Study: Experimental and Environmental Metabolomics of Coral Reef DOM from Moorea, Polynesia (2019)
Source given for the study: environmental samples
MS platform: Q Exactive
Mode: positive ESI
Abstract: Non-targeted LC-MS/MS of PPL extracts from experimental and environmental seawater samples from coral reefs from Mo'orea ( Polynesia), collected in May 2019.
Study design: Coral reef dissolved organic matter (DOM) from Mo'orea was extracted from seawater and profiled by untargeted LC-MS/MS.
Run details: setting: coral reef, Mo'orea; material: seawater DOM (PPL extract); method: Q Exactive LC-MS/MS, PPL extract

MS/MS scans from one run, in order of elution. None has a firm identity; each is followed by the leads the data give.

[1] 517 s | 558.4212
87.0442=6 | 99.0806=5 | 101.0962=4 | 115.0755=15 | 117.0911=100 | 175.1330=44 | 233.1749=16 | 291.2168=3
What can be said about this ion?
Tentatively PPG (9), CC(O)COC(C)COC(C)COC(C)COC(C)COC(C)COC(C)COC(C)COC(C)CO (C27H56O10, [M+NH4]+). Likely class: Organooxygen compounds. Estimated probability 0.67.
Chance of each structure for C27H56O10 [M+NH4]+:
- 67% PPG (9), CC(O)COC(C)COC(C)COC(C)COC(C)COC(C)COC(C)COC(C)COC(C)CO
- 33% something else
Peak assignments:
- 87.0442: C4H7O2+
- 99.0806: C6H11O+
- 115.0755: C6H11O2+
- 117.0911: C6H13O2+
- 175.1330: C9H19O3+
- 233.1749: C12H25O4+

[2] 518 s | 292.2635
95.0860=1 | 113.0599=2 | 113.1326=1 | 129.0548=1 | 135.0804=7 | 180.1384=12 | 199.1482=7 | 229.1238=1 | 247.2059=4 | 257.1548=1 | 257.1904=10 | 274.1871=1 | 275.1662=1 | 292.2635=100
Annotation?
C19H34NO+; most likely C19H33NO as [M+H]+. No structure assigned. Likely class: Benzene and substituted derivatives. Estimated probability 0.81.
Peak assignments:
- 95.0860: C7H11+ (C12H23NO lost)
- 113.1326: C8H17+ (C11H17NO lost)
- 135.0804: C9H11O+ (C10H23N lost)
- 180.1384: C11H18NO+ (C8H16 lost)
- 247.2059: C17H27O+ (C2H7N lost)
- 292.2635: precursor

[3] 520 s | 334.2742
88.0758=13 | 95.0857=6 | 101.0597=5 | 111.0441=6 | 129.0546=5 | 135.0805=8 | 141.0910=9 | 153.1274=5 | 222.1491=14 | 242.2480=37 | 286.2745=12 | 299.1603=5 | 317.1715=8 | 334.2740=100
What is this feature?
Best ion formula, uncertain: C21H36NO2+. Estimated probability 0.64.
Peak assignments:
- 88.0758: C4H10NO+
- 95.0857: C7H11+
- 101.0597: C5H9O2+
- 111.0441: C6H7O2+
- 135.0805: C9H11O+ (C12H25NO lost)
- 141.0910: C8H13O2+ (C13H23N lost)
- 153.1274: C10H17O+ (C11H19NO lost)
- 222.1491: C13H20NO2+ (C8H16 lost)
- 242.2480: C15H32NO+ (C6H4O lost)
- 334.2740: precursor

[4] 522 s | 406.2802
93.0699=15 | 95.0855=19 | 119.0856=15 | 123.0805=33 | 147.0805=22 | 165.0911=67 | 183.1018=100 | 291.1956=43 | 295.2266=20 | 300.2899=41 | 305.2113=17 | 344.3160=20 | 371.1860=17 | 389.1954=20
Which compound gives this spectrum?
The ion is C20H40NO7+. This scan alone may not settle the call. Estimated probability 0.97.
Peak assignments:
- 93.0699: C7H9+
- 95.0855: C7H11+
- 119.0856: C9H11+
- 123.0805: C8H11O+
- 147.0805: C10H11O+
- 165.0911: C10H13O2+
- 183.1018: C10H15O3+
- 291.1956: C18H27O3+ (C2H13NO4 lost)
- 295.2266: C18H31O3+ (C2H9NO4 lost)
- 300.2899: C18H38NO2+ (C2H2O5 lost)
- 305.2113: C19H29O3+ (CH11NO4 lost)

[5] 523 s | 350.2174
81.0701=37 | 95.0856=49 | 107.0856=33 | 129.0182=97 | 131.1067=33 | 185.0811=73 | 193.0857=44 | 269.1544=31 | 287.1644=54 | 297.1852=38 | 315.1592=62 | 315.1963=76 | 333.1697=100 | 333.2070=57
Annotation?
C16H32NO7+; most likely C16H28O7 as [M+NH4]+. No structure assigned. This scan alone may not settle the call. Estimated probability 0.91.
Peak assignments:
- 81.0701: C6H9+
- 95.0856: C7H11+
- 107.0856: C8H11+
- 129.0182: C5H5O4+
- 131.1067: C7H15O2+
- 185.0811: C9H13O4+ (C7H19NO3 lost)

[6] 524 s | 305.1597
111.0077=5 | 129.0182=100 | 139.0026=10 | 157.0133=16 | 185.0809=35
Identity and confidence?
[M+H]+ of C14H24O7; a weak lead is 5-butoxy-3-butoxycarbonyl-3-hydroxy-5-oxopentanoic acid, CCCCOC(=O)CC(O)(CC(=O)O)C(=O)OCCCC or something close to it. Likely class: Carboxylic acids and derivatives. Estimated probability 0.52.
Chance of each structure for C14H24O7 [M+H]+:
- 31% 5-butoxy-3-butoxycarbonyl-3-hydroxy-5-oxopentanoic acid, CCCCOC(=O)CC(O)(CC(=O)O)C(=O)OCCCC
- 22% 1,3-Dibutyl citrate, CCCCOC(=O)CC(O)(CC(=O)OCCCC)C(=O)O
- 3% CCCCOC(=O)CC(O)(CC(=O)OCC)C(=O)OCC
- 44% something else
Peak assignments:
- 111.0077: C5H3O3+ (C9H22O4 lost)
- 129.0182: C5H5O4+ (C9H20O3 lost)
- 157.0133: C6H5O5+ (C8H20O2 lost)
- 185.0809: C9H13O4+ (C5H12O3 lost)

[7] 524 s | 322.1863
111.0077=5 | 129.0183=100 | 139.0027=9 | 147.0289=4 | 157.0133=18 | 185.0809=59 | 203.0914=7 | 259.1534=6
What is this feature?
[M+NH4]+ of C14H24O7; a weak lead is 1,3-Dibutyl citrate, CCCCOC(=O)CC(O)(CC(=O)OCCCC)C(=O)O or something close to it. Estimated probability 0.51.
Chance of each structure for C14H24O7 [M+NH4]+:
- 28% 1,3-Dibutyl citrate, CCCCOC(=O)CC(O)(CC(=O)OCCCC)C(=O)O
- 9% 5-butoxy-3-butoxycarbonyl-3-hydroxy-5-oxopentanoic acid, CCCCOC(=O)CC(O)(CC(=O)O)C(=O)OCCCC
- 63% something else
Peak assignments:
- 111.0077: C5H3O3+
- 129.0183: C5H5O4+ (C9H23NO3 lost)
- 157.0133: C6H5O5+ (C8H23NO2 lost)
- 203.0914: C9H15O5+ (C5H13NO2 lost)
- 259.1534: C13H23O5+ (CH5NO2 lost)

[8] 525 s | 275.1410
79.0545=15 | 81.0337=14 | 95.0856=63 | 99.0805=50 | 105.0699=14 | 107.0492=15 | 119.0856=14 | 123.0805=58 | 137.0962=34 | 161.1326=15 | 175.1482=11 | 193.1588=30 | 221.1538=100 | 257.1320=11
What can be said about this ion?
Best ion formula, uncertain: C15H24KO2+. Another ion of the same compound would help confirm this. Estimated probability 0.69.
Peak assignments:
- 79.0545: C6H7+ (C9H17KO2 lost)
- 81.0337: C5H5O+ (C10H19KO lost)
- 95.0856: C7H11+ (C8H13KO2 lost)
- 99.0805: C6H11O+ (C9H13KO lost)
- 105.0699: C8H9+ (C7H15KO2 lost)
- 107.0492: C7H7O+ (C8H17KO lost)
- 119.0856: C9H11+ (C6H13KO2 lost)
- 123.0805: C8H11O+ (C7H13KO lost)
- 137.0962: C9H13O+ (C6H11KO lost)
- 161.1326: C12H17+ (C3H7KO2 lost)
- 175.1482: C13H19+ (C2H5KO2 lost)
- 193.1588: C13H21O+ (C2H3KO lost)
- 221.1538: C14H21O2+ (CH3K lost)

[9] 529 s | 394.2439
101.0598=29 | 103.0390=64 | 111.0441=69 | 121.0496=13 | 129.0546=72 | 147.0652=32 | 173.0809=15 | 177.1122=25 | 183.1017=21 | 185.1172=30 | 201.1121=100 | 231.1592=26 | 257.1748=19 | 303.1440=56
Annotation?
[M+NH4]+ of C18H32O8; a weak lead is CCCCCC(=O)OCCOCCOCCOC(=O)CCCCC(=O)O or something close to it. Likely class: Carboxylic acids and derivatives. Estimated probability 0.51.
Peak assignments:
- 101.0598: C5H9O2+
- 103.0390: C4H7O3+
- 111.0441: C6H7O2+
- 121.0496: C4H9O4+
- 129.0546: C6H9O3+
- 147.0652: C6H11O4+
- 173.0809: C8H13O4+
- 177.1122: C8H17O4+
- 183.1017: C10H15O3+
- 185.1172: C10H17O3+
- 201.1121: C10H17O4+ (C8H19NO4 lost)
- 231.1592: C12H23O4+ (C6H13NO4 lost)
- 257.1748: C14H25O4+ (C4H11NO4 lost)

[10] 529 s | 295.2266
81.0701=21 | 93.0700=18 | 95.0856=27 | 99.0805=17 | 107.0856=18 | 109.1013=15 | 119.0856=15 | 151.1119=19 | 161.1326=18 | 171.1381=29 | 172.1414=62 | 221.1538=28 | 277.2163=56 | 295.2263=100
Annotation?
The ion is C18H31O3+. Estimated probability 1.00.
Peak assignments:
- 81.0701: C6H9+
- 93.0700: C7H9+
- 95.0856: C7H11+
- 99.0805: C6H11O+ (C12H20O2 lost)
- 107.0856: C8H11+ (C10H20O3 lost)
- 109.1013: C8H13+ (C10H18O3 lost)
- 119.0856: C9H11+ (C9H20O3 lost)
- 151.1119: C10H15O+ (C8H16O2 lost)
- 161.1326: C12H17+ (C6H14O3 lost)
- 171.1381: C10H19O2+ (C8H12O lost)
- 221.1538: C14H21O2+ (C4H10O lost)
- 277.2163: C18H29O2+ (H2O lost)
- 295.2263: precursor

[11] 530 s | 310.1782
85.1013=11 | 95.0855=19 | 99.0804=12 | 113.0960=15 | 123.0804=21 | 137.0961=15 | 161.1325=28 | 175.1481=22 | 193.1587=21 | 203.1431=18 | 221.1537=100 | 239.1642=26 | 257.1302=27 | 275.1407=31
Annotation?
C15H29KNO3+; most likely C15H29NO3 as [M+K]+. No structure assigned. Another ion of the same compound would help confirm this. Estimated probability 0.83.
Peak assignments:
- 85.1013: C6H13+
- 95.0855: C7H11+
- 99.0804: C6H11O+
- 113.0960: C7H13O+ (C8H16KNO2 lost)
- 123.0804: C8H11O+ (C7H18KNO2 lost)
- 137.0961: C9H13O+ (C6H16KNO2 lost)
- 161.1325: C12H17+ (C3H12KNO3 lost)
- 175.1481: C13H19+ (C2H10KNO3 lost)
- 193.1587: C13H21O+ (C2H8KNO2 lost)
- 203.1431: C14H19O+ (CH10KNO2 lost)
- 221.1537: C14H21O2+ (CH8KNO lost)
- 239.1642: C14H23O3+ (CH6KN lost)
- 257.1302: C15H22KO+ (2 H2O + NH3 lost)
- 275.1407: C15H24KO2+ (H2O + NH3 lost)

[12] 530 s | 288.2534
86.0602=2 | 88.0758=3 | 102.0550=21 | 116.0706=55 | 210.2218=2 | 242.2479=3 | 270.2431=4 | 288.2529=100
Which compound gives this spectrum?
[M+H]+ of C16H33NO3; a weak lead is 2-(dodecylamino)-3-hydroxybutanoic acid, CCCCCCCCCCCCNC(C(=O)O)C(C)O or something close to it. Estimated probability 0.59.
Chance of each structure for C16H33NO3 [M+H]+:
- 59% 2-(dodecylamino)-3-hydroxybutanoic acid, CCCCCCCCCCCCNC(C(=O)O)C(C)O
- 41% something else
Peak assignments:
- 86.0602: C4H8NO+
- 88.0758: C4H10NO+
- 102.0550: C4H8NO2+ (C12H26O lost)
- 116.0706: C5H10NO2+ (C11H24O lost)
- 242.2479: C15H32NO+ (CH2O2 lost)
- 270.2431: C16H32NO2+ (H2O lost)
- 288.2529: precursor

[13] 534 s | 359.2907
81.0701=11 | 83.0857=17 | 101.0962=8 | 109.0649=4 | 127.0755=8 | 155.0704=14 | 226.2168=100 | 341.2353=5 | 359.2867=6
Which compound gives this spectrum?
C19H39N2O4+; most likely C19H38N2O4 as [M+H]+. No structure assigned. Estimated probability 0.71.
Chance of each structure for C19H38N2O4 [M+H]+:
- 7% CCCCCCCCCCCC(=O)NCCN(CCO)CCC(=O)O
- 5% CCCCCCCCCCCC(=O)NCCN(CCO)C(C)C(=O)O
- 88% something else
Peak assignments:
- 81.0701: C6H9+
- 83.0857: C6H11+
- 101.0962: C6H13O+
- 109.0649: C7H9O+
- 127.0755: C7H11O2+
- 155.0704: C8H11O3+
- 226.2168: C14H28NO+ (C5H11NO3 lost)
- 359.2867: precursor

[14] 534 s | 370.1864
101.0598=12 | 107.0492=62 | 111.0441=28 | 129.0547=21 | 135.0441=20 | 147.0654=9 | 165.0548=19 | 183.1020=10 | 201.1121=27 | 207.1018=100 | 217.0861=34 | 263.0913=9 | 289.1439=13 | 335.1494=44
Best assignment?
Best ion formula, uncertain: C18H28NO7+. Estimated probability 0.81.
Peak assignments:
- 101.0598: C5H9O2+
- 107.0492: C7H7O+
- 111.0441: C6H7O2+
- 129.0547: C6H9O3+
- 135.0441: C8H7O2+
- 147.0654: C6H11O4+
- 165.0548: C9H9O3+
- 183.1020: C10H15O3+ (C8H13NO4 lost)
- 201.1121: C10H17O4+ (C8H11NO3 lost)
- 207.1018: C12H15O3+ (C6H13NO4 lost)
- 289.1439: C17H21O4+ (CH7NO3 lost)
- 335.1494: C18H23O6+ (H2O + NH3 lost)

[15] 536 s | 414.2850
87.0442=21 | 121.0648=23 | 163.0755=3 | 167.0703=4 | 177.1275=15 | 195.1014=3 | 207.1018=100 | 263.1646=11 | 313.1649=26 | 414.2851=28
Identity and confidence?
C22H40NO6+; most likely C22H36O6 as [M+NH4]+. No structure assigned. Estimated probability 0.75.
Peak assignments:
- 87.0442: C4H7O2+
- 121.0648: C8H9O+
- 177.1275: C12H17O+
- 207.1018: C12H15O3+
- 313.1649: C16H25O6+ (C6H15N lost)
- 414.2851: precursor

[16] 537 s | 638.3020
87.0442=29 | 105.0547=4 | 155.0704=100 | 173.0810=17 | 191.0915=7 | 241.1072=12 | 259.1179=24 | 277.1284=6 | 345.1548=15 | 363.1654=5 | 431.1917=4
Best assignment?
Likely CC(O)CC(=O)OC(C)CC(=O)OC(C)CC(=O)OC(C)CC(=O)OC(C)CC(=O)OC(C)CC(=O)OC(C)CC(=O)O (C28H44O15, [M+NH4]+). Estimated probability 0.75.
Chance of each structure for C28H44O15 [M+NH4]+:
- 75% CC(O)CC(=O)OC(C)CC(=O)OC(C)CC(=O)OC(C)CC(=O)OC(C)CC(=O)OC(C)CC(=O)OC(C)CC(=O)O
- 25% something else
Peak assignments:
- 87.0442: C4H7O2+
- 105.0547: C4H9O3+
- 155.0704: C8H11O3+
- 173.0810: C8H13O4+
- 191.0915: C8H15O5+
- 241.1072: C12H17O5+
- 259.1179: C12H19O6+
- 277.1284: C12H21O7+
- 345.1548: C16H25O8+
- 363.1654: C16H27O9+

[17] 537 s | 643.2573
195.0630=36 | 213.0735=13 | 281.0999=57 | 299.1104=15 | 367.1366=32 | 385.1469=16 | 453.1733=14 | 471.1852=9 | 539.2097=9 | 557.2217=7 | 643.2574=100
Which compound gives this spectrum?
Likely CC(O)CC(=O)OC(C)CC(=O)OC(C)CC(=O)OC(C)CC(=O)OC(C)CC(=O)OC(C)CC(=O)OC(C)CC(=O)O (C28H44O15, [M+Na]+). Likely class: Carboxylic acids and derivatives. Estimated probability 0.80.
Chance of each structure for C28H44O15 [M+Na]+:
- 80% CC(O)CC(=O)OC(C)CC(=O)OC(C)CC(=O)OC(C)CC(=O)OC(C)CC(=O)OC(C)CC(=O)OC(C)CC(=O)O
- 20% something else
Peak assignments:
- 195.0630: C8H12NaO4+
- 213.0735: C8H14NaO5+
- 281.0999: C12H18NaO6+
- 299.1104: C12H20NaO7+
- 367.1366: C16H24NaO8+
- 385.1469: C16H26NaO9+
- 453.1733: C20H30NaO10+ (C8H14O5 lost)
- 539.2097: C24H36NaO12+ (C4H8O3 lost)
- 643.2574: precursor

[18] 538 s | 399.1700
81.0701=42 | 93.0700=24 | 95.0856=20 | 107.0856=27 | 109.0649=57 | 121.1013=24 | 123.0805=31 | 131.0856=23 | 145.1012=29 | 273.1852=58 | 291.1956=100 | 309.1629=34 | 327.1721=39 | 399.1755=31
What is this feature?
Fragments with one fitting formula: 145.1012 C11H13+, 131.0856 C10H11+, 123.0805 C8H11O+, 121.1013 C9H13+, 109.0649 C7H9O+, 107.0856 C8H11+, 95.0856 C7H11+, 93.0700 C7H9+, 81.0701 C6H9+. No confident formula. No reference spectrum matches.

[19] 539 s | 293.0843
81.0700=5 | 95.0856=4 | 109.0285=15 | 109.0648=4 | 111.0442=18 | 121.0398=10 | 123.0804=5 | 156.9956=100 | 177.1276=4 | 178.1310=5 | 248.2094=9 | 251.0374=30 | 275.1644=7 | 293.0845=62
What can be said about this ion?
Tentatively 4-((4-Isopropoxyphenyl)sulfonyl)phenol, CC(C)Oc1ccc(S(=O)(=O)c2ccc(O)cc2)cc1 (C15H16O4S, [M+H]+). Likely class: Benzene and substituted derivatives. Estimated probability 0.52.
Chance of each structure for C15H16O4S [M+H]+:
- 52% 4-((4-Isopropoxyphenyl)sulfonyl)phenol, CC(C)Oc1ccc(S(=O)(=O)c2ccc(O)cc2)cc1
- 48% something else
Peak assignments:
- 81.0700: C6H9+
- 95.0856: C7H11+ (C8H6O4S lost)
- 109.0285: C6H5O2+ (C9H12O2S lost)
- 109.0648: C7H9O+ (C8H8O3S lost)
- 111.0442: C6H7O2+ (C9H10O2S lost)
- 123.0804: C8H11O+ (C7H6O3S lost)
- 156.9956: C6H5O3S+ (C9H12O lost)
- 177.1276: C12H17O+ (C3O3S lost)
- 251.0374: C12H11O4S+ (C3H6 lost)
- 293.0845: precursor

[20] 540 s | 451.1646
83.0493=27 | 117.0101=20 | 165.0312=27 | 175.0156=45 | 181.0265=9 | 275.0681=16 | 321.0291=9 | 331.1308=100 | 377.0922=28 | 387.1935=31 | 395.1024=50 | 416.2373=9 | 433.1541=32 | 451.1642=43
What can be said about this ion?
Best ion formula, uncertain: C19H33O8P2+. Estimated probability 0.61.
Peak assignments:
- 83.0493: C5H7O+
- 165.0312: C5H10O4P+
- 175.0156: C6H8O4P+
- 181.0265: C5H10O5P+
- 321.0291: C11H15O7P2+ (C8H18O lost)
- 377.0922: C15H23O7P2+ (C4H10O lost)
- 395.1024: C15H25O8P2+ (C4H8 lost)
- 433.1541: C19H31O7P2+ (H2O lost)
- 451.1642: precursor

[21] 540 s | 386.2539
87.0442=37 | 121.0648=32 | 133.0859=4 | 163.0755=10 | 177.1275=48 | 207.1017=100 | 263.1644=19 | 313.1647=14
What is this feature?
Likely Cc1cc(CCC(=O)OCCOCCOCCO)cc(C(C)(C)C)c1O (C20H32O6, [M+NH4]+). Estimated probability 0.80.
Chance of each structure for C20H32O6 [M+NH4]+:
- 80% Cc1cc(CCC(=O)OCCOCCOCCO)cc(C(C)(C)C)c1O
- 20% something else
Peak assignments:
- 87.0442: C4H7O2+
- 121.0648: C8H9O+
- 163.0755: C10H11O2+
- 177.1275: C12H17O+
- 207.1017: C12H15O3+ (C8H21NO3 lost)
- 313.1647: C16H25O6+ (C4H11N lost)

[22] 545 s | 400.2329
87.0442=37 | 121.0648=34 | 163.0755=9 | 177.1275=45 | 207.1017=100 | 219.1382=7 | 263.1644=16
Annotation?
C20H34NO7+; most likely C20H30O7 as [M+NH4]+. No structure assigned. Estimated probability 0.77.
Chance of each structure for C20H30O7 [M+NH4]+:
- 10% Cc1cc(CCC(=O)OCCOCCOCC(=O)O)cc(C(C)(C)C)c1O (in silico)
- 90% something else
Peak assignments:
- 87.0442: C4H7O2+
- 121.0648: C8H9O+
- 163.0755: C10H11O2+
- 177.1275: C12H17O+
- 207.1017: C12H15O3+ (C8H19NO4 lost)
- 219.1382: C14H19O2+ (C6H15NO5 lost)
- 263.1644: C16H23O3+ (C4H11NO4 lost)

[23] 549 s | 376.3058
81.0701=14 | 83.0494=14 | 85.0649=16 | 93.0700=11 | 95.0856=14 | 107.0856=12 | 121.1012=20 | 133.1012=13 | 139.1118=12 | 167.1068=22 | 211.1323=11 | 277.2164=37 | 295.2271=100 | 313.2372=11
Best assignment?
C20H42NO5+; most likely C20H38O5 as [M+NH4]+. No structure assigned. Estimated probability 0.90.
Peak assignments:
- 81.0701: C6H9+
- 83.0494: C5H7O+
- 85.0649: C5H9O+
- 93.0700: C7H9+
- 95.0856: C7H11+
- 107.0856: C8H11+
- 121.1012: C9H13+
- 133.1012: C10H13+
- 139.1118: C9H15O+
- 167.1068: C10H15O2+
- 277.2164: C18H29O2+ (C2H13NO3 lost)
- 295.2271: C18H31O3+ (C2H11NO2 lost)
- 313.2372: C18H33O4+ (C2H9NO lost)

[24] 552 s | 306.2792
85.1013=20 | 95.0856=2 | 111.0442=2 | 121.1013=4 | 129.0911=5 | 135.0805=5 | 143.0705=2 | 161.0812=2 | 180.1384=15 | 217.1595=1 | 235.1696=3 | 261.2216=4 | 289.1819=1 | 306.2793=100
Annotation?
C20H36NO+; most likely C20H35NO as [M+H]+. No structure assigned. Estimated probability 0.76.
Peak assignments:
- 85.1013: C6H13+
- 95.0856: C7H11+
- 121.1013: C9H13+ (C11H23NO lost)
- 135.0805: C9H11O+ (C11H25N lost)
- 180.1384: C11H18NO+ (C9H18 lost)
- 261.2216: C18H29O+ (C2H7N lost)
- 306.2793: precursor

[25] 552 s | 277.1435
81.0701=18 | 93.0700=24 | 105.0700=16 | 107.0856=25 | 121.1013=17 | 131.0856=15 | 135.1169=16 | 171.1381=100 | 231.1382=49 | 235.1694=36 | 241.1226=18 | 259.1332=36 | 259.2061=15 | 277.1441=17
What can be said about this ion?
The ion is C16H21O4+. Estimated probability 1.00.
Peak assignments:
- 81.0701: C6H9+ (C10H12O4 lost)
- 93.0700: C7H9+ (C9H12O4 lost)
- 105.0700: C8H9+ (C8H12O4 lost)
- 107.0856: C8H11+ (C8H10O4 lost)
- 121.1013: C9H13+ (C7H8O4 lost)
- 131.0856: C10H11+ (C6H10O4 lost)
- 135.1169: C10H15+ (C6H6O4 lost)
- 231.1382: C15H19O2+ (CH2O2 lost)
- 241.1226: C16H17O2+ (2 H2O lost)
- 259.1332: C16H19O3+ (H2O lost)
- 277.1441: precursor

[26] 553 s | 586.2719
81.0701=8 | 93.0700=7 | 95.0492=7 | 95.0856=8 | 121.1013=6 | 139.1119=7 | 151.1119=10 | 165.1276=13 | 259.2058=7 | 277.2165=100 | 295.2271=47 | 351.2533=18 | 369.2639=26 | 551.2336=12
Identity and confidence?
Fragments with one fitting formula: 165.1276 C11H17O+, 151.1119 C10H15O+, 139.1119 C9H15O+, 121.1013 C9H13+, 95.0856 C7H11+, 95.0492 C6H7O+, 93.0700 C7H9+, 81.0701 C6H9+. No confident formula. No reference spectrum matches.

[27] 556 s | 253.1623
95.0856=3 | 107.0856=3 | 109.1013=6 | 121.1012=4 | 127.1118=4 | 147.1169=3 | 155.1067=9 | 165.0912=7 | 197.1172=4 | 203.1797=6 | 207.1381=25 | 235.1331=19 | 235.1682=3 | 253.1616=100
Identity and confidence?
Fragments with one fitting formula: 147.1169 C11H15+, 127.1118 C8H15O+, 121.1012 C9H13+, 109.1013 C8H13+, 107.0856 C8H11+, 95.0856 C7H11+. No confident formula. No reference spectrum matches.

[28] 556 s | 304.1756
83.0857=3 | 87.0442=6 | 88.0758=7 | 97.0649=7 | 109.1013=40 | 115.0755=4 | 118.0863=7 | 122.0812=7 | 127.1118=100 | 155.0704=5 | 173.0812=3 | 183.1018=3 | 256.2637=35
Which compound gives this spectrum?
C14H26NO6+; most likely C14H22O6 as [M+NH4]+. No structure assigned. Estimated probability 0.73.
Peak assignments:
- 87.0442: C4H7O2+
- 97.0649: C6H9O+
- 109.1013: C8H13+ (C6H13NO6 lost)
- 127.1118: C8H15O+ (C6H11NO5 lost)
- 155.0704: C8H11O3+ (C6H15NO3 lost)

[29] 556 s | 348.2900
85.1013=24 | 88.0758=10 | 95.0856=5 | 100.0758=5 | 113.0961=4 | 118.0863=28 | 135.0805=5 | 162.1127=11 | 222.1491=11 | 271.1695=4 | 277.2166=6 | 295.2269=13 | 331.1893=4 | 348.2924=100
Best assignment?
Fragments with one fitting formula: 135.0805 C9H11O+, 118.0863 C5H12NO2+, 113.0961 C7H13O+, 100.0758 C5H10NO+, 95.0856 C7H11+, 88.0758 C4H10NO+, 85.1013 C6H13+. No confident formula. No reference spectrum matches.
